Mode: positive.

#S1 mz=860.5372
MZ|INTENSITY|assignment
86.0963|390|C5H12N+
124.9999|62|
146.9815|115|C2H5NaO4P+
184.0731|999|
185.0766|40|
677.4731|46|
Result: Tentative composition C46H80NNaO10P+. This ion alone may not settle the call. Estimated probability 0.63. It comes off at 7.9 min.

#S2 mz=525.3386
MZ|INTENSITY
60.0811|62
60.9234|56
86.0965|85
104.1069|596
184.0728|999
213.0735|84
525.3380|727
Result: Fragments with one fitting formula: 104.1069 C5H14NO+, 86.0965 C5H12N+, 60.0811 C3H10N+. Formula: undetermined. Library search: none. It comes off at 8.0 min.

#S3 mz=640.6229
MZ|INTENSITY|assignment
55.0547|53|C4H7+
57.0703|137|C4H9+
60.0448|617|C2H6NO+
67.0543|226|C5H7+
69.0699|107|C5H9+
70.0654|95|C4H8N+
81.0697|305|C6H9+
83.0856|324|C6H11+
95.0855|403|C7H11+
97.1010|257|C7H13+
109.1012|268|C8H13+
111.1163|68|C8H15+
210.2572|59|
235.8391|56|
254.2835|273|C17H36N+
254.7384|68|
266.2835|861|C18H36N+
284.2940|999|C18H38NO+
355.8227|68|
356.3515|92|C22H46NO2+
622.6105|753|C40H80NO3+ loss of H2O
623.6141|240|
627.5474|71|
Result: Ion C40H82NO4+, likely [M+H]+ of C40H81NO4; structure open. Estimated probability 0.96. It comes off at 8.1 min.

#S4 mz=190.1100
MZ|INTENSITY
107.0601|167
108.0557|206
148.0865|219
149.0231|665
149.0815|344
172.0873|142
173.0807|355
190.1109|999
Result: Fragments with one fitting formula: 148.0865 C8H10N3+, 108.0557 C5H6N3+, 107.0601 C6H7N2+. Formula: undetermined. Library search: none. It comes off at 9.0 min.

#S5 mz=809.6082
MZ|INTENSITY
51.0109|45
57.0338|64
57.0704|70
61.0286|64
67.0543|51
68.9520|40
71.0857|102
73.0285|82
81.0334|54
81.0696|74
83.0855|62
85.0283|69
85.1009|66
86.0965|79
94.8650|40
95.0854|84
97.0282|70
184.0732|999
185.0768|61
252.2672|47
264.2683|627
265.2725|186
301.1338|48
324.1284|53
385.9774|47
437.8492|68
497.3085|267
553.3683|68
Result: Fragments with one fitting formula: 97.0282 C5H5O2+, 95.0854 C7H11+, 86.0965 C5H12N+, 85.1009 C6H13+, 85.0283 C4H5O2+, 83.0855 C6H11+, 81.0696 C6H9+, 81.0334 C5H5O+, 73.0285 C3H5O2+, 71.0857 C5H11+, 67.0543 C5H7+, 61.0286 C2H5O2+, 57.0704 C4H9+, 57.0338 C3H5O+. Formula: undetermined. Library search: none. It comes off at 9.4 min.

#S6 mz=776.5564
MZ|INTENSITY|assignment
55.0547|131|C4H7+
55.9399|41|
57.0703|249|C4H9+
65.9883|49|
67.0545|324|C5H7+
69.0702|480|C5H9+
71.0857|76|C5H11+
79.0545|236|C6H7+
81.0700|334|C6H9+
83.0856|294|C6H11+
85.1012|77|C6H13+
86.0964|59|C5H12N+
91.0540|65|C7H7+
93.0698|126|C7H9+
95.0856|242|C7H11+
97.1013|459|C7H13+
105.0698|63|C8H9+
107.0857|81|C8H11+
111.1167|88|C8H15+
117.0700|52|C9H9+
119.0852|93|C9H11+
121.1012|66|C9H13+
184.0733|999|C5H15NO4P+
282.0519|51|C12H13NO5P+
385.2727|417|C25H37O3+
386.2795|111|C25H38O3+•
387.2881|69|C25H39O3+
392.2898|220|
Result: Tentative composition C45H79NO7P+. Estimated probability 0.66. It comes off at 11.8 min.

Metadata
Organism or sample type: Mus musculus
Instrument: Q Exactive
Preparation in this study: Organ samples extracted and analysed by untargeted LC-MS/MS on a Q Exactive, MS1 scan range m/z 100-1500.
Sex: female
Dataset: ABX 3D Mouse Plates 22-28
